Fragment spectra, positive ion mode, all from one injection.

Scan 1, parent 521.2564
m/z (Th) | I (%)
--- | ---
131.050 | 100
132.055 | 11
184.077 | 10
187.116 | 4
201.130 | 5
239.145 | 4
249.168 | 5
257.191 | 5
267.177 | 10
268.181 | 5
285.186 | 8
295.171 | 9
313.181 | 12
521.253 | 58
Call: Formula candidates: C28H41O7S+ 0.18. Observed at 318 s.

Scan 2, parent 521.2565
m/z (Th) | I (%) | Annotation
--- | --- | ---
103.056 | 4 | C8H7+
131.051 | 100 | C9H7O+
132.053 | 13 | 
165.092 | 5 | C10H13O2+
201.133 | 4 | 
213.130 | 3 | 
249.165 | 4 | C19H21+
257.192 | 5 | C18H25O+
267.176 | 10 | C19H23O+
285.187 | 6 | C19H25O2+
295.169 | 7 | C20H23O2+
313.180 | 9 | C20H25O3+
314.184 | 4 | 
521.253 | 52 | C31H37O7+ precursor
Call: Tentative composition C31H37O7+. This scan alone may not settle the call. (p = 0.66). Observed at 319 s.

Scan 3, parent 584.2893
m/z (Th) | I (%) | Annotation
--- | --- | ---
121.103 | 7 | C9H13+
123.082 | 5 | C8H11O+
124.041 | 100 | C6H6NO2+
125.044 | 6 | 
177.093 | 5 | 
285.187 | 5 | C19H25O2+
295.170 | 15 | C20H23O2+
313.181 | 34 | C20H25O3+
314.186 | 9 | 
331.193 | 38 | 
332.195 | 8 | 
461.254 | 19 | C26H37O7+
462.256 | 6 | 
584.282 | 13 | C32H42NO9+ precursor
Call: Tentatively CC(=O)OC(CC1=CC(=O)OC1)C1(C)C2CCC=C(C)C2(C)C(OC(=O)c2cccnc2)C(OC(=O)C(C)C)C1(C)O or a related isomer (C32H41NO9, [M+H]+). Class: Prenol lipids. (p = 0.51). Observed at 319 s.
Chance of each structure for C32H41NO9 [M+H]+: CC(=O)OC(CC1=CC(=O)OC1)C1(C)C2CCC=C(C)C2(C)C(OC(=O)c2cccnc2)C(OC(=O)C(C)C)C1(C)O, p=22%; other, p=78%

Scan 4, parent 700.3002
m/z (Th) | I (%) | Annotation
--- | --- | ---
106.030 | 18 | C6H4NO+
124.041 | 75 | C6H6NO2+
267.177 | 28 | 
277.160 | 43 | C20H21O+
285.186 | 15 | C19H25O2+
295.171 | 51 | 
337.179 | 16 | C22H25O3+
418.204 | 15 | 
468.237 | 21 | C27H34NO6+
478.223 | 23 | 
520.234 | 20 | C30H34NO7+
580.248 | 17 | C32H38NO9+
640.279 | 19 | C34H42NO11+ (loss of C2H4O2)
700.295 | 100 | C36H46NO13+ precursor
Call: Tentative composition C36H46NO13+. (p = 0.82). Observed at 320 s.

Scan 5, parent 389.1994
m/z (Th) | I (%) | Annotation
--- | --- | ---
93.067 | 28 | 
155.074 | 26 | 
161.102 | 29 | 
173.101 | 24 | 
203.107 | 23 | C13H15O2+
209.141 | 24 | 
227.145 | 28 | C16H19O+
231.103 | 33 | C14H15O3+
283.169 | 33 | C19H23O2+
291.128 | 36 | 
293.156 | 24 | C20H21O2+ (loss of C2H8O4)
329.173 | 35 | C20H25O4+ (loss of C2H4O2)
331.192 | 77 | C20H27O4+ (loss of C2H2O2)
389.197 | 100 | C22H29O6+ precursor
Call: Tentative composition C22H29O6+. The call may need more than this one scan. (p = 0.57). Observed at 320 s.

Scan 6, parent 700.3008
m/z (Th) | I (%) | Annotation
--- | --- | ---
106.032 | 25 | 
124.041 | 71 | C6H6NO2+
249.166 | 17 | C19H21+
267.177 | 35 | C12H27O6+
277.163 | 46 | C13H25O6+
285.189 | 15 | 
295.173 | 47 | C13H27O7+
296.173 | 14 | 
337.182 | 13 | 
468.238 | 22 | 
478.225 | 15 | 
520.234 | 22 | C30H34NO7+
640.274 | 18 | C34H42NO11+ (loss of C2H4O2)
700.299 | 100 | C36H46NO13+ precursor
Call: Tentative composition C36H46NO13+. (p = 0.82). Observed at 321 s.

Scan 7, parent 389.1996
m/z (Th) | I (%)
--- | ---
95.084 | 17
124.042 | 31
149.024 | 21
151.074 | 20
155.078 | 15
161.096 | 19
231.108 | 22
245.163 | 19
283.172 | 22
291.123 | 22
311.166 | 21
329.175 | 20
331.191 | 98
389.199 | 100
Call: Neutral losses: C2H4O2 to 329.175. Formula candidates: C20H29N4O2S+ 0.09. Observed at 321 s.

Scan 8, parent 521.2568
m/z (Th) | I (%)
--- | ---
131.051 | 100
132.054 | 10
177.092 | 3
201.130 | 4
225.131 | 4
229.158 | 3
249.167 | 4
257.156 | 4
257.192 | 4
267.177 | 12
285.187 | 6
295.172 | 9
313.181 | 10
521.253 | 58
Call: Composition C31H37O7+; not identified further. This scan alone may not settle the call. Some main peaks are unassigned, so the spectrum may be mixed. Observed at 322 s.

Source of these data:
Instrument: Maxis II q-TOF
Study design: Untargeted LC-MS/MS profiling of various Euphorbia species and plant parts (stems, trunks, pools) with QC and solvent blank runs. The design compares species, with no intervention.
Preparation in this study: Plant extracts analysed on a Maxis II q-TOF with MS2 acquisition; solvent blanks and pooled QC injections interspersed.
Run type: pooled QC
Project: Various plant parts
